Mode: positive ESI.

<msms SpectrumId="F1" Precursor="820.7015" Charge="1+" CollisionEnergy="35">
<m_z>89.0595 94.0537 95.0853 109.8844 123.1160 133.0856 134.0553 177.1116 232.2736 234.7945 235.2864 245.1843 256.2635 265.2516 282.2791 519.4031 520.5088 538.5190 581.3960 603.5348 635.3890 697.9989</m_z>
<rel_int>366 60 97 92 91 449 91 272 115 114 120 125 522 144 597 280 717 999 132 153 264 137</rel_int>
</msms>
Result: Ion formula probably C50H94NO7+. This scan alone may not settle the call. Observed at 566 s.
Peak formulas, by exact mass: m/z 95.0853 C7H11+ | m/z 123.1160 C9H15+ | m/z 256.2635 C16H34NO+ | m/z 265.2516 C18H33O+ | m/z 282.2791 C18H36NO+ | m/z 519.4031 C32H55O5+ | m/z 520.5088 C34H66NO2+ | m/z 538.5190 C34H68NO3+ | m/z 603.5348 C39H71O4+

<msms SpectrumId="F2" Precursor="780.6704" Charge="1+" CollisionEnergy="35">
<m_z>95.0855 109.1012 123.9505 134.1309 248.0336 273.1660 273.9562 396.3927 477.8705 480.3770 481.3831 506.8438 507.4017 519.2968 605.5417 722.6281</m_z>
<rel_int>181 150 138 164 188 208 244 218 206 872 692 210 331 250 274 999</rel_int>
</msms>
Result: Composition C47H90NO7+; not identified further. This scan alone may not settle the call. Observed at 564 s.

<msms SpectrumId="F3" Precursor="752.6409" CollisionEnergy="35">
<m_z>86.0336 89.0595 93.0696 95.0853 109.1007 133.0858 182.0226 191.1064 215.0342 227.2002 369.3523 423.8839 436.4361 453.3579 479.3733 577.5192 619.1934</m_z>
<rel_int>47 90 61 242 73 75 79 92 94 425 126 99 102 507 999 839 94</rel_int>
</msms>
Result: Ion formula probably C45H86NO7+. Observed at 565 s.
Peak formulas, by exact mass: m/z 93.0696 C7H9+ | m/z 95.0853 C7H11+ | m/z 109.1007 C8H13+ | m/z 191.1064 C12H15O2+ | m/z 227.2002 C14H27O2+ | m/z 369.3523 C27H45+ | m/z 453.3579 C27H49O5+ | m/z 479.3733 C29H51O5+ | m/z 577.5192 C37H69O4+ (C8H17NO3 lost)

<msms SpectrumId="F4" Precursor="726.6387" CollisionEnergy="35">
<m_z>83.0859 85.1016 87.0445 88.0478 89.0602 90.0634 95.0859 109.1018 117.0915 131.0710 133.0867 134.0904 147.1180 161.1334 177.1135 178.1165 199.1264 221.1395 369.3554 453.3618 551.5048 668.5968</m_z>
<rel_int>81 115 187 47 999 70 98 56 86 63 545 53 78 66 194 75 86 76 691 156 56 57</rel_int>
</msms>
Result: Small ions: 117.0915 C6H13O2+, 95.0859 C7H11+, 89.0602 C4H9O2+, 87.0445 C4H7O2+, 85.1016 C6H13+, 83.0859 C6H11+. No formula scored well. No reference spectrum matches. The spectrum may be mixed. Observed at 562 s.

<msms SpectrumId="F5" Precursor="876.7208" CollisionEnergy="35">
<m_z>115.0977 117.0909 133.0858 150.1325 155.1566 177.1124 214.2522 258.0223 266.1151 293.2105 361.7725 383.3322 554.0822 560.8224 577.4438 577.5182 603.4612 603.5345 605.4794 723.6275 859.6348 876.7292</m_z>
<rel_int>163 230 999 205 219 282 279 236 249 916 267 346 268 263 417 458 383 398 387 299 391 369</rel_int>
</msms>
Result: Small ions: 117.0909 C6H13O2+, 115.0977 C4H11N4+. No formula scored well. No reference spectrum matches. The spectrum may be mixed. Observed at 565 s.

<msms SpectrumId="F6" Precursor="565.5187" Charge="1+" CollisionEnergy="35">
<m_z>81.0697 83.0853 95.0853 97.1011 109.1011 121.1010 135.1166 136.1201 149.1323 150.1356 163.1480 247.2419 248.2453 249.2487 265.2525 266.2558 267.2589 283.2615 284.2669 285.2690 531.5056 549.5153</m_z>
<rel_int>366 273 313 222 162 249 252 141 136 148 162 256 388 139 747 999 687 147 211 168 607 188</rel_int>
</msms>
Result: Ion formula probably C36H69O4+. Some main peaks are unassigned, so the spectrum may be mixed. Observed at 565 s.

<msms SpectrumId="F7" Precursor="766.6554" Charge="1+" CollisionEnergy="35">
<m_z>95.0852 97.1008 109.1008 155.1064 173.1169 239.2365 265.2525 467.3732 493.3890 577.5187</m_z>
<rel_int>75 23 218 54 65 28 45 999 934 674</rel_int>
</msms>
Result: Ion formula probably C46H88NO7+. Observed at 564 s.
Peak formulas, by exact mass: m/z 95.0852 C7H11+ | m/z 109.1008 C8H13+ | m/z 155.1064 C9H15O2+ | m/z 173.1169 C9H17O3+ | m/z 265.2525 C18H33O+ | m/z 467.3732 C28H51O5+ | m/z 493.3890 C30H53O5+ | m/z 577.5187 C37H69O4+ (C9H19NO3 lost)

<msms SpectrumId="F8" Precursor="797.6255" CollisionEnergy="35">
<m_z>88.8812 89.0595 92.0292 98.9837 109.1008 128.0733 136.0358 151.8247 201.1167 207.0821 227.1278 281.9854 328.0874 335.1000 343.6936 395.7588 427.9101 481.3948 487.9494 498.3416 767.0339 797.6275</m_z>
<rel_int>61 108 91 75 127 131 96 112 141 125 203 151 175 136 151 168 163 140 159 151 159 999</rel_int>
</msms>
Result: Ion formula probably C48H86NaO7+. This scan alone may not settle the call. Observed at 562 s.

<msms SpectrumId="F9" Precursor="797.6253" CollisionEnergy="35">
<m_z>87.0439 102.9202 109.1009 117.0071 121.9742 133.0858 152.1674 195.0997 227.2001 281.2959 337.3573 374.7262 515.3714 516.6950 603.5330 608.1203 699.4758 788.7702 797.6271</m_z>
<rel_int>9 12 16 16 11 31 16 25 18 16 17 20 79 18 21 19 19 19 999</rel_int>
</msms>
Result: Ion formula probably C48H86NaO7+. The spectrum may be mixed. Observed at 566 s.
Peak formulas, by exact mass: m/z 87.0439 C4H7O2+ | m/z 109.1009 C8H13+ | m/z 195.0997 C9H16NaO3+ | m/z 227.2001 C14H27O2+ | m/z 797.6271 C48H86NaO7+ precursor

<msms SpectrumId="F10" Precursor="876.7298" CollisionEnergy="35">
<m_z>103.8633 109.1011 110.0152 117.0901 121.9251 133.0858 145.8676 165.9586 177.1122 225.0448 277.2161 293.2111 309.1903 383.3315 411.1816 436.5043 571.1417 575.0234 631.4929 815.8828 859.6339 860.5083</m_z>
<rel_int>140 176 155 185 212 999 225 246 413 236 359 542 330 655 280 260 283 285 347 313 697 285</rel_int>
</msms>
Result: Ion formula probably C53H98NO8+. Observed at 565 s.
Peak formulas, by exact mass: m/z 109.1011 C8H13+ | m/z 117.0901 C6H13O2+ | m/z 277.2161 C18H29O2+ | m/z 293.2111 C18H29O3+ | m/z 309.1903 C14H29O7+ | m/z 383.3315 C27H43O+ | m/z 631.4929 C39H67O6+

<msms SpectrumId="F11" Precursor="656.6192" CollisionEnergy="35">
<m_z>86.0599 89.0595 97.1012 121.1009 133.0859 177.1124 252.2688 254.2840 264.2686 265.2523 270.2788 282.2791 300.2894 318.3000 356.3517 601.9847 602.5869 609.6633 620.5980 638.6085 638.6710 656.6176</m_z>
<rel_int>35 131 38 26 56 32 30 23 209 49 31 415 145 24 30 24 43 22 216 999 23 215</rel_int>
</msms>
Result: A weak lead: Cer 40:0;O4, C40H81NO5, [M+H]+. Observed at 563 s.
Peak formulas, by exact mass: m/z 264.2686 C18H34N+ | m/z 265.2523 C18H33O+ | m/z 282.2791 C18H36NO+ | m/z 300.2894 C18H38NO2+ | m/z 602.5869 C40H76NO2+ (3 H2O lost) | m/z 620.5980 C40H78NO3+ (2 H2O lost) | m/z 638.6085 C40H80NO4+ (H2O lost) | m/z 656.6176 C40H82NO5+ precursor

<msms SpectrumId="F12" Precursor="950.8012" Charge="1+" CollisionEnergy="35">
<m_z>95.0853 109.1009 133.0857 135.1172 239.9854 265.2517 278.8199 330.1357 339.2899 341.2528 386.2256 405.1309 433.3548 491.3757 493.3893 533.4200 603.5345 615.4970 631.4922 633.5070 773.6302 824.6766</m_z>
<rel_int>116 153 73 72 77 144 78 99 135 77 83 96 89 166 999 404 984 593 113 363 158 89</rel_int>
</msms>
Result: Ion formula probably C57H108NO9+. Observed at 561 s.
Peak formulas, by exact mass: m/z 95.0853 C7H11+ | m/z 109.1009 C8H13+ | m/z 135.1172 C10H15+ | m/z 265.2517 C18H33O+ | m/z 339.2899 C21H39O3+ | m/z 491.3757 C33H49NO2+• | m/z 493.3893 C30H53O5+ | m/z 533.4200 C33H57O5+ | m/z 603.5345 C39H71O4+ | m/z 633.5070 C39H69O6+

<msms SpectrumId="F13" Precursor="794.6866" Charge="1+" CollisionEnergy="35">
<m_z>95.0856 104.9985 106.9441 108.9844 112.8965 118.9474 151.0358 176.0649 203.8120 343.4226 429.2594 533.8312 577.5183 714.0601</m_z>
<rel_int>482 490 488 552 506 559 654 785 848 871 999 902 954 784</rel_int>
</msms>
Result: Ion formula probably C48H92NO7+. This scan alone may not settle the call. Observed at 563 s.

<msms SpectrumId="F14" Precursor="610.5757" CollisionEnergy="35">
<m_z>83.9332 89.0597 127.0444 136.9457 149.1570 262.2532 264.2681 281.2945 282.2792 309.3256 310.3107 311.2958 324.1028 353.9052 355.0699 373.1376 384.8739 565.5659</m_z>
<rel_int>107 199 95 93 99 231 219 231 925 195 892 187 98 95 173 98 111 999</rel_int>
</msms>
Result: Composition C38H76NO4+; not identified further. The spectrum may be mixed. Observed at 561 s.
Peak formulas, by exact mass: m/z 262.2532 C18H32N+ | m/z 264.2681 C18H34N+ | m/z 282.2792 C18H36NO+ | m/z 310.3107 C20H40NO+

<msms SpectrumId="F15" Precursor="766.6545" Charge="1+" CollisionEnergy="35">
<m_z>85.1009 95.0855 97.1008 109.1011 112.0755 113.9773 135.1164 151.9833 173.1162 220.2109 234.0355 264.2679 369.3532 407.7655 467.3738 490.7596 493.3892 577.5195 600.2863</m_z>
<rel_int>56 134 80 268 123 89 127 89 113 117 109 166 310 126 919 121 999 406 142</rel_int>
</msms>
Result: Ion formula probably C46H88NO7+. Observed at 561 s.
Peak formulas, by exact mass: m/z 85.1009 C6H13+ | m/z 95.0855 C7H11+ | m/z 97.1008 C7H13+ | m/z 109.1011 C8H13+ | m/z 135.1164 C10H15+ | m/z 151.9833 C2H2NO7+ | m/z 173.1162 C9H17O3+ | m/z 264.2679 C18H34N+ | m/z 467.3738 C28H51O5+ | m/z 493.3892 C30H53O5+ | m/z 577.5195 C37H69O4+ (C9H19NO3 lost)

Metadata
Organism: Homo sapiens
Acquired on: Obitrap ID-X Tribrid
Study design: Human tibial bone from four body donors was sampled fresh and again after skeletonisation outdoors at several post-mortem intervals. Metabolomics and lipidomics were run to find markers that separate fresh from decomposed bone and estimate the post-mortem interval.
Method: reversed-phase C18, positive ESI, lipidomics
Time: 834 days post-mortem
Decomposition stage: Skeletonised
Material: tibial bone
Clinical group: deceased body donor
Data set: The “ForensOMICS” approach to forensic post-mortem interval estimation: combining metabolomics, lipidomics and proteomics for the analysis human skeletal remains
